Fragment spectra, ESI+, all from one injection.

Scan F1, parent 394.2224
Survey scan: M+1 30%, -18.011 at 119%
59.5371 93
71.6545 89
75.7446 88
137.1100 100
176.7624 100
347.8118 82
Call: Best ion formula, uncertain: C21H32NO6+. Another ion of the same compound would help confirm this. Much of the strong signal is not assigned to this ion. Retention 26.7 min. CE 23.

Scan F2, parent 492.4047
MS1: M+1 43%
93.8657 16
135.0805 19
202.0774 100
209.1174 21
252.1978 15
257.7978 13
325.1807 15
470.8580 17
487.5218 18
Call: Best ion formula, uncertain: C30H54NO4+. A better scan would help confirm this. Retention 26.7 min. CE 23.

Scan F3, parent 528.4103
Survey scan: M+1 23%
65.9553 22
85.1014 24 C6H13+
89.0598 79 C4H9O2+
124.0618 23
133.0861 100 C6H13O3+
155.9981 23
163.9904 21
177.1125 49 C8H17O4+
221.1381 23 C10H21O5+
349.1930 30
511.3840 93 C26H55O9+ (NH3 lost)
528.4113 51 precursor
Call: [M+NH4]+ of C26H54O9; a weak lead is CCCCCCCCCCOCCOCCOCCOCCOCCOCCOCCOCCO or something close to it. Class: Organooxygen compounds. Retention 26.7 min. CE 23.
Possible structures for C26H54O9 [M+NH4]+ (probability): CCCCCCCCCCOCCOCCOCCOCCOCCOCCOCCOCCO (34%); CC(C)CCCCCCCOCCOCCOCCOCCOCCOCCOCCOCCO (4%); other (62%)

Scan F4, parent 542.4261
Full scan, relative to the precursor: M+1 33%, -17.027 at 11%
85.1011 18 C6H13+
89.0597 100 C4H9O2+
111.8949 18
133.0859 96 C6H13O3+
177.1123 39 C8H17O4+
221.1378 18 C10H21O5+
243.2323 26 C15H31O2+
279.2107 18 C21H27+
309.0474 18
371.2281 27 C16H35O9+ (C11H25N lost)
378.3076 17
515.2960 17
525.3965 76
542.4242 20 precursor
Call: [M+NH4]+ of C27H56O9; a weak lead is CCCCCCCCCCCOCCOCCOCCOCCOCCOCCOCCOCCO or something close to it. Class: Organooxygen compounds. Retention 26.7 min. CE 23.
Possible structures for C27H56O9 [M+NH4]+ (probability): CCCCCCCCCCCOCCOCCOCCOCCOCCOCCOCCOCCO (30%); other (70%)

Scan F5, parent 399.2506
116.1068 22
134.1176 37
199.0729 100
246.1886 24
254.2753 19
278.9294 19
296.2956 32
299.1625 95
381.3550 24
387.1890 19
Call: Tentatively Tri(butoxyethyl)phosphate, CCCCOCCOP(=O)(OCCOCCCC)OCCOCCCC (C18H39O7P, [M+H]+). The spectrum may be mixed. Retention 26.7 min. CE 23.

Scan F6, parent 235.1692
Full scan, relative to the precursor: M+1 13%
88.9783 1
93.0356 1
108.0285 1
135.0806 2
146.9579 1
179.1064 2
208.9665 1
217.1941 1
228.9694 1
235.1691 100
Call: Best ion formula, uncertain: C15H23O2+. Retention 26.7 min. CE 23.

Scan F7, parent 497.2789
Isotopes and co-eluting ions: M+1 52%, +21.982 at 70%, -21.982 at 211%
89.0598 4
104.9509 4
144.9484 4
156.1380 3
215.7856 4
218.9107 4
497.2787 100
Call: Best ion formula, uncertain: C28H43NaO4P+. Another ion of the same compound would help confirm this. Retention 26.7 min. CE 23.

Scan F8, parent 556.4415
89.0600 39 C4H9O2+
133.0863 46 C6H13O3+
177.1121 32 C8H17O4+
226.9483 23
227.2802 16
228.9628 26
371.2280 100 C16H35O9+ (C12H27N lost)
419.2292 17
Call: [M+NH4]+ of C28H58O9; a weak lead is Octaethylene glycol monododecyl ether, CCCCCCCCCCCCOCCOCCOCCOCCOCCOCCOCCOCCO or something close to it. Class: Organooxygen compounds. Retention 26.7 min. CE 23.
Possible structures for C28H58O9 [M+NH4]+ (probability): Octaethylene glycol monododecyl ether, CCCCCCCCCCCCOCCOCCOCCOCCOCCOCCOCCOCCO (62%); other (38%)

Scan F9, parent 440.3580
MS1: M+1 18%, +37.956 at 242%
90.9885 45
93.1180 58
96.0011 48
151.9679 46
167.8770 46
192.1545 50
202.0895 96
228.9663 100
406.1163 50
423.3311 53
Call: Best ion formula, uncertain: C22H50NO7+. A better scan would help confirm this. Much of the strong signal is not assigned to this ion. Retention 26.7 min. CE 23.

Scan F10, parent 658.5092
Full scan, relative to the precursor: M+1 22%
88.0072 17
89.0598 68 C4H9O2+
90.8785 18
98.0142 15
103.1345 17
116.9767 16
120.1427 18
133.0859 100 C6H13O3+
148.9995 17
177.1124 59 C8H17O4+
202.0049 16
451.8712 20
459.2792 96 C20H43O11+ (C13H29N lost)
535.5815 17
Call: C33H72NO11+; most likely C33H68O11 as [M+NH4]+. No structure assigned. A better scan would help confirm this. Retention 26.7 min. CE 23.
Possible structures for C33H68O11 [M+NH4]+ (probability): CCCCCCCCCCCC(C)OCCOCCOCCOCCOCCOCCOCCOCCOCCOCCO (11%); C13-Alcohol-10-ethoxylate, CCCCCCCCCCCCCOCCOCCOCCOCCOCCOCCOCCOCCOCCOCCO (9%); other (80%)

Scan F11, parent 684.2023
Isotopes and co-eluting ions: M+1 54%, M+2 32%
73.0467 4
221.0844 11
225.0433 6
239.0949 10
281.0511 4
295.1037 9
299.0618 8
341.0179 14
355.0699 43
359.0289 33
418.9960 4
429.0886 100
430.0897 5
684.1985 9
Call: Likely siloxane background ion. Retention 26.7 min. CE 23.

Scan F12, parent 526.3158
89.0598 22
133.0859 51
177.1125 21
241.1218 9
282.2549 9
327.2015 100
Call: Ranked ion formulas (unconfirmed): C26H49NNaO6S+ 0.08. The spectrum may be mixed. Retention 26.8 min. CE 23.

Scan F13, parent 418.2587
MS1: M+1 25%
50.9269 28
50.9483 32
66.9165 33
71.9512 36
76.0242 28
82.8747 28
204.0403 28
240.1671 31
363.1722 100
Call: Best ion formula, uncertain: C24H36NO5+. A better scan would help confirm this. Much of the strong signal is not assigned to this ion. Retention 26.8 min. CE 23.

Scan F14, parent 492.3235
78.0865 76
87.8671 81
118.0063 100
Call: Best ion formula, uncertain: C28H47NO4P+. Another ion of the same compound would help confirm this. The spectrum may be mixed. Retention 26.8 min. CE 23.

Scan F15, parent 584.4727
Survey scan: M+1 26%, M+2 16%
79.9699 15
89.0598 39 C4H9O2+
115.8852 15
133.0858 77 C6H13O3+
177.1122 39 C8H17O4+
194.8793 16
202.0895 33
228.9672 42
231.7552 16
265.1685 14
272.3298 15
302.9378 16
371.2269 100 C16H35O9+
Call: [M+NH4]+ of C30H62O9; a weak lead is CCCCCCCCCCCCCCOCCOCCOCCOCCOCCOCCOCCOCCO or something close to it. Class: Organooxygen compounds. A better scan would help confirm this. Retention 26.8 min. CE 23.
Possible structures for C30H62O9 [M+NH4]+ (probability): CCCCCCCCCCCCCCOCCOCCOCCOCCOCCOCCOCCOCCO (55%); other (45%)

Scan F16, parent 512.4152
54.9830 13
82.0362 15
83.8719 14
89.0598 21 C4H9O2+
133.0859 33 C6H13O3+
228.9610 19
327.2011 100 C14H31O8+ (C12H27N lost)
451.8597 12
Call: C26H58NO8+; most likely C26H54O8 as [M+NH4]+. No structure assigned. Class: Organooxygen compounds. Retention 26.8 min. CE 23.
Possible structures for C26H54O8 [M+NH4]+ (probability): Dodecylheptaglycol, CCCCCCCCCCCCOCCOCCOCCOCCOCCOCCOCCO (15%); CCCCCCCCCCC(C)OCCOCCOCCOCCOCCOCCOCCO (in silico) (4%); other (81%)

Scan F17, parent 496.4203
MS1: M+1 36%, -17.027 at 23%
99.1210 26
133.0862 35
177.1116 31
220.7436 23
283.1749 100 C12H27O7+
443.2327 27
Call: C26H58NO7+; most likely C26H54O7 as [M+NH4]+. No structure assigned. Class: Organooxygen compounds. Retention 26.8 min. CE 23.
Possible structures for C26H54O7 [M+NH4]+ (probability): 3,6,9,12,15,18-Hexaoxadotriacontan-1-ol, CCCCCCCCCCCCCCOCCOCCOCCOCCOCCOCCO (46%); CCCCCCCOCCOCCOCCOCCOCCOCCOCCCCCCC (4%); CCCCCCCCCCOCCOCCOCCOCCOCCOCCCCCCO (4%); CCCCCCCCCCOCCOCCOCCOCCOCCOCCOCCCC (4%); other (42%)

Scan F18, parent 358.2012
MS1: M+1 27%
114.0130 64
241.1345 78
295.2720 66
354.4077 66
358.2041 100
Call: Best ion formula, uncertain: C21H28NO4+. A better scan would help confirm this. Retention 26.8 min. CE 23.

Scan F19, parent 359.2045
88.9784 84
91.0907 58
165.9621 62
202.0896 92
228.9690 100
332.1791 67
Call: Best ion formula, uncertain: C21H28NO4+. The selected precursor is its M+1 isotope peak. Retention 26.8 min. CE 23.

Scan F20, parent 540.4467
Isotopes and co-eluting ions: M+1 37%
89.0598 24
133.0860 42
177.1124 30
327.2014 100 C14H31O8+
349.8682 11
Call: Best ion formula, uncertain: C28H62NO8+. Retention 26.8 min. CE 23.
Possible structures for C28H58O8 [M+NH4]+ (probability): CCCCCCCCCCCCCCOCCOCCOCCOCCOCCOCCOCCO (43%); other (57%)

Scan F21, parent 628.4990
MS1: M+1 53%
70.0100 16
89.0599 80 C4H9O2+
128.9346 20
133.0860 94 C6H13O3+
177.1125 37 C8H17O4+
178.1978 17
201.1669 18
228.9635 34
306.1128 18
415.2535 100 C18H39O10+
480.3275 19
608.7147 23
Call: [M+NH4]+ of C32H66O10; a weak lead is CCCCCCCCCCCCCCOCCOCCOCCOCCOCCOCCOCCOCCOCCO or something close to it. Class: Organooxygen compounds. Retention 26.9 min. CE 23.
Possible structures for C32H66O10 [M+NH4]+ (probability): CCCCCCCCCCCCCCOCCOCCOCCOCCOCCOCCOCCOCCOCCO (42%); other (58%)

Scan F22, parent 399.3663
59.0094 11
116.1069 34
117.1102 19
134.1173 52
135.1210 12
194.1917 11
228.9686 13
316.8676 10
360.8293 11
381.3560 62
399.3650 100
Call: Ion formula C24H48NO3+; adduct and structure open. The selected precursor is its M+1 isotope peak. The spectrum may be mixed. Retention 26.9 min. CE 23.

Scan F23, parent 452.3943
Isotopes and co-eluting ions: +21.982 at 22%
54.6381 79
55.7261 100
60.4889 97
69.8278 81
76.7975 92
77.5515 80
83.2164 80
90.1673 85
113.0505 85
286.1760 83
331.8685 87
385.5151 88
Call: Best ion formula, uncertain: C24H54NO6+. A better scan would help confirm this. Much of the strong signal is not assigned to this ion. Retention 26.9 min. CE 23.

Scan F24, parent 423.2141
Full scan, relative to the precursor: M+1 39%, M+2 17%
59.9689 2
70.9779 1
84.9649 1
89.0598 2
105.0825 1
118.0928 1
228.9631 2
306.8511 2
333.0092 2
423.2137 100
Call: Best ion formula, uncertain: C24H32NaO5+. Another ion of the same compound would help confirm this. Retention 26.9 min. CE 23.

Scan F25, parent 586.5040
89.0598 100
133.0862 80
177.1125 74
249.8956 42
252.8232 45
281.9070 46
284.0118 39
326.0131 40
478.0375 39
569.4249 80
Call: Best ion formula, uncertain: C34H68NO6+. A better scan would help confirm this. The spectrum may be mixed. Retention 26.9 min. CE 23.

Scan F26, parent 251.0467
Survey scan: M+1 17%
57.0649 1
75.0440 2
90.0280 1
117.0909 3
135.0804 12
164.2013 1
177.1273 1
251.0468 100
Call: Ranked ion formulas (unconfirmed): C12H12O4P+ 0.58. The first would be C12H11O4P as [M+H]+. Retention 26.9 min. CE 23.

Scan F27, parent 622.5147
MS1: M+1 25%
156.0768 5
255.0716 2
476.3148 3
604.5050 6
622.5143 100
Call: Likely inorganic or metal-containing ion. A better scan would help confirm this. Retention 26.9 min. CE 23.

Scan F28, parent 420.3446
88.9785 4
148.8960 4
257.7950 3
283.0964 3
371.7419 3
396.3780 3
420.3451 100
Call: Ion formula C24H47NNaO3+; adduct and structure open. Another ion of the same compound would help confirm this. The spectrum may be mixed. Retention 26.9 min. CE 23.

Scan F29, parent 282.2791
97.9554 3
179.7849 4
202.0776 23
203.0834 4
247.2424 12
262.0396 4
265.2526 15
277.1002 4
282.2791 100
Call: Best ion formula, uncertain: C18H36NO+. Retention 26.9 min. CE 23.

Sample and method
Organism: Homo sapiens
Instrument: Thermo Orbitrap Exploris 240
This injection: time: 24 hours post infection; strain: HFF-hTERT fibroblasts; treatment: HCMV infection (TB40/E-GFP); material: cultured fibroblast cells; chromatography: Reversed phase; Phenomenex Kinetex C18 (100 x 2.1mm,2.6um)
Title: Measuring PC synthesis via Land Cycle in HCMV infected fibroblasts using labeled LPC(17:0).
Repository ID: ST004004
